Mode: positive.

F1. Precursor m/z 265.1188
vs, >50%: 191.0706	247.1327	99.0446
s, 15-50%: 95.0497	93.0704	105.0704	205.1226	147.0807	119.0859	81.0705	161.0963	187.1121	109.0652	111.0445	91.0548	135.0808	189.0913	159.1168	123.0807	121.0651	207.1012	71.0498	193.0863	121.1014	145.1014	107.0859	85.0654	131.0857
[M+H]+ of C13H16N2O4, probably Phenylacetylglutamine, NC(=O)CCC(NC(=O)Cc1ccccc1)C(=O)O. Likely class: Carboxylic acids and derivatives. A better scan would help confirm this. (p = 0.75). Elutes at 2.9 min.
Peak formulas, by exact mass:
m/z 71.0498 C4H7O+
m/z 81.0705 C6H9+
m/z 85.0654 C5H9O+
m/z 91.0548 C7H7+ benzyl/tropylium
m/z 93.0704 C7H9+ (*Cc1ccccc1)
m/z 95.0497 C6H7O+
m/z 99.0446 C5H7O2+
m/z 105.0704 C8H9+
m/z 107.0859 C8H11+
m/z 109.0652 C7H9O+
m/z 111.0445 C6H7O2+
m/z 119.0859 C9H11+
m/z 121.0651 C8H9O+ (*C(=O)Cc1ccccc1)
m/z 123.0807 C8H11O+
m/z 131.0857 C10H11+
m/z 145.1014 C11H13+
m/z 147.0807 C10H11O+
m/z 159.1168 C12H15+
m/z 161.0963 C11H13O+
m/z 189.0913 C12H13O2+
m/z 191.0706 C11H11O3+
m/z 193.0863 C11H13O3+
m/z 207.1012 C12H15O3+
Possible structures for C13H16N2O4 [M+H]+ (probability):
Phenylacetylglutamine, NC(=O)CCC(NC(=O)Cc1ccccc1)C(=O)O: 75%
other: 25%

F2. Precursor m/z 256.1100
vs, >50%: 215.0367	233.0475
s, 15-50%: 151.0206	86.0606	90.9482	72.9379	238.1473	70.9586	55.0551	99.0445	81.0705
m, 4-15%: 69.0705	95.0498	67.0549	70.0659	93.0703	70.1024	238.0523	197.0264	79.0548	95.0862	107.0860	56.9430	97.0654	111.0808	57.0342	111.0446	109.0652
Probably not a sample metabolite as such: iron adduct ion, FeC10H25O2Na+. (p = 0.64). Elutes at 2.9 min.

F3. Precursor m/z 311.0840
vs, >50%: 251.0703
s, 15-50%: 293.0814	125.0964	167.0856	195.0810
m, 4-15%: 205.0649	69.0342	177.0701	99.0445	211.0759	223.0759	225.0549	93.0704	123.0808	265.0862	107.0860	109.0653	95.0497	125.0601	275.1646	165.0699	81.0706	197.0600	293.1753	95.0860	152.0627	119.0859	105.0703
Small ions: 119.0859 C9H11+, 107.0860 C8H11+, 105.0703 C8H9+, 95.0860 C7H11+, 95.0497 C6H7O+, 93.0704 C7H9+, 81.0706 C6H9+, 69.0342 C4H5O+. Tentative formulas, best first: C18H16O3P+ 0.39. Elutes at 2.9 min.

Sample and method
Source given for the study: chemicals
MS platform: Q Exactive Plus
Preparation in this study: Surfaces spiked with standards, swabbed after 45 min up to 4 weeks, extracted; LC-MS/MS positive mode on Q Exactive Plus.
This injection: setting: Metal surface; material: carnitine; time: 10080 min; dose: 10 uM
Project: Swabbing Project Massive Documents data
Accession: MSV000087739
